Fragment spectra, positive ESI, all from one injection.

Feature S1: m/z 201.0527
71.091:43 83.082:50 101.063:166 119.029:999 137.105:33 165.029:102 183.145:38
Formula candidates: C10H8F3O+ 0.09. Retention 2.2 min.

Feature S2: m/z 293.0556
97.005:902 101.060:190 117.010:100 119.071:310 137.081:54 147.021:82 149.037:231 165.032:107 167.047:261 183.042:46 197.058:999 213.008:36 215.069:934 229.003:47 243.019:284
Formula candidates: C7H19O8P2+ 0.16. Low-mass fragments fit 137.081 C5H13O4+, 119.071 C5H11O3+. Retention 2.2 min.

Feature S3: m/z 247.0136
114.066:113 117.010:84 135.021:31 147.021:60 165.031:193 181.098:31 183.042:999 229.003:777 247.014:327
Ion C5H13O7P2+, likely [M+H]+ of C5H12O7P2; structure open. Retention 2.3 min.

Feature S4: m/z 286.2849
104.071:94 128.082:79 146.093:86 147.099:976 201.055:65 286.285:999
No confident match or formula. Retention 4.1 min.

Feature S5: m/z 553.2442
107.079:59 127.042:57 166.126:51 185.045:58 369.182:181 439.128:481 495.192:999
Formula candidates: C32H33N4O5+ 0.09. Retention 4.6 min.

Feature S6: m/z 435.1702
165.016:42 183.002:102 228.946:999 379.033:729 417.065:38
Ion C19H33O7P2+, likely [M+H]+ of C19H32O7P2; structure open. Likely class: Benzene and substituted derivatives. This scan alone may not settle the call. Estimated probability 0.88. Retention 5.0 min.
Candidates for C19H32O7P2 [M+H]+, with the chance of each: CC(C)(C)c1ccc(OP2OCC(CO)(COP(O)O)CO2)c(C(C)(C)C)c1 (in silico), p=16%; something else, p=84%

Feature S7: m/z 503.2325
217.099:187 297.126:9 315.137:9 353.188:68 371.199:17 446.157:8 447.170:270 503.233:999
Formula candidates: C24H41O7P2+ 0.78. If right, neutral C24H40O7P2, [M+H]+. If C24H41O7P2+: peaks explained: 447.170 C20H33O7P2+, 353.188 C19H30O4P+, 217.099 C10H18O3P+. Losses from the precursor: C4H8 to 447.170. Retention 5.5 min.

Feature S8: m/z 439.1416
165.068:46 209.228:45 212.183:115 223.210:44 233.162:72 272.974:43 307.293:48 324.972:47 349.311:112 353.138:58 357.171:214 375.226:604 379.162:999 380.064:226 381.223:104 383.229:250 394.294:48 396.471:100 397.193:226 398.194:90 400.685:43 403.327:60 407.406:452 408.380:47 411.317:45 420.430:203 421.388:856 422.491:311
Ion formula probably C19H30NaO6P2+. This ion alone may not settle the call. Retention 6.6 min.

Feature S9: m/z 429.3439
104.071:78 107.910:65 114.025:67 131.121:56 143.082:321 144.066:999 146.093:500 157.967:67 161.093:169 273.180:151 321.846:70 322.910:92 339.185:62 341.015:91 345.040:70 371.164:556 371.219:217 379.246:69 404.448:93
Low-mass fragments fit 146.093 C5H12N3O2+, 144.066 C6H10NO3+, 143.082 C6H11N2O2+, 104.071 C4H10NO2+. Retention 6.8 min.

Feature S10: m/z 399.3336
114.066:7 115.087:8[C5H11N2O+] 130.087:17[C6H12NO2+] 172.108:109[C7H14N3O2+] 189.124:11[C8H17N2O3+] 199.073:14 213.055:5 339.301:11[C20H39N2O2+ (CH4N2O lost)] 340.285:70[C20H38NO3+ (CH5N3 lost)] 341.317:7[C20H41N2O2+ (CH2N2O lost)] 357.313:10[C20H41N2O3+ (CH2N2 lost)] 367.308:7[C20H39N4O2+ (CH4O lost)] 382.307:177[C21H40N3O3+ (NH3 lost)] 399.333:999[C21H43N4O3+ (precursor)]
Tentatively CCCCCCCCCCCCCC(=O)NC(CCCN=C(N)N)C(=O)OC or a related isomer (C21H42N4O3, [M+H]+). Estimated probability 0.62. Retention 7.0 min.
Candidates for C21H42N4O3 [M+H]+, with the chance of each: CCCCCCCCCCCCCC(=O)NC(CCCN=C(N)N)C(=O)OC, p=62%; something else, p=38%

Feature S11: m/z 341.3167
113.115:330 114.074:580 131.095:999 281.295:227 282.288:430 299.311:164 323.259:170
Ion formula C20H41N2O2+; adduct and structure open. This scan alone may not settle the call. Some main peaks are unassigned, so the spectrum may be mixed. Retention 7.2 min.

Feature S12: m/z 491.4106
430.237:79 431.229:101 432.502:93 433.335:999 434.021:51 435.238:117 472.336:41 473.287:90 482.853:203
Formula candidates: C32H51N4+ 0.13. Retention 7.4 min.

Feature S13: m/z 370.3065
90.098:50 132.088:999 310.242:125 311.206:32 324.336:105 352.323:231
Ion formula C20H40N3O3+; adduct and structure open. This scan alone may not settle the call. Retention 7.5 min.

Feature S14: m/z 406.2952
136.076:906[C8H10NO+] 137.060:66[C8H9O2+] 147.044:31 179.071:592[C10H11O3+] 196.097:999[C10H14NO3+]
Likely methyl 3-(4-hydroxyphenyl)-2-(tetradecanoylamino)propanoate, CCCCCCCCCCCCCC(=O)NC(Cc1ccc(O)cc1)C(=O)OC or a close isomer (C24H39NO4, [M+H]+). Estimated probability 0.72. Retention 7.6 min.
Candidates for C24H39NO4 [M+H]+, with the chance of each: methyl 3-(4-hydroxyphenyl)-2-(tetradecanoylamino)propanoate, CCCCCCCCCCCCCC(=O)NC(Cc1ccc(O)cc1)C(=O)OC, p=72%; CCCCCCC(CCCCCC)C(=O)NC(Cc1ccc(O)cc1)C(=O)OC, p=4%; something else, p=24%

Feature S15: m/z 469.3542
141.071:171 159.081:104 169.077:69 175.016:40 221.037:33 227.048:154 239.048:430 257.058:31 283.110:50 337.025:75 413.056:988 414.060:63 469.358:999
Low-mass fragments fit 169.077 C11H9N2+, 141.071 C11H9+. Retention 7.8 min.

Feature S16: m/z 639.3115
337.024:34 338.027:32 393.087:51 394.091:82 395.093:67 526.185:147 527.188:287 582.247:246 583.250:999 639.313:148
Formula candidates: C31H47N2O12+ 0.15. Losses from the precursor: C4H8 to 583.250. Retention 7.9 min.

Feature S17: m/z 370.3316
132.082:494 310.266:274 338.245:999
Ion formula probably C22H44NO3+. Some main peaks are unassigned, so the spectrum may be mixed. Retention 10.9 min.

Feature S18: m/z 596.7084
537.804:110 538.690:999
Reads as inorganic or metal-containing ion. Estimated probability 0.65. Retention 11.1 min.

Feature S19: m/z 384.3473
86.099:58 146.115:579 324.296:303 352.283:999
Ion formula probably C23H46NO3+. Some main peaks are unassigned, so the spectrum may be mixed. Retention 11.6 min.

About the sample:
Organism or sample type: Homo sapiens
Instrument: LTQ Velos ETD
Clinical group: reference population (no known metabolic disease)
Material: cerebrospinal fluid
Method: lipidomics LC-MS/MS positive mode
Dataset: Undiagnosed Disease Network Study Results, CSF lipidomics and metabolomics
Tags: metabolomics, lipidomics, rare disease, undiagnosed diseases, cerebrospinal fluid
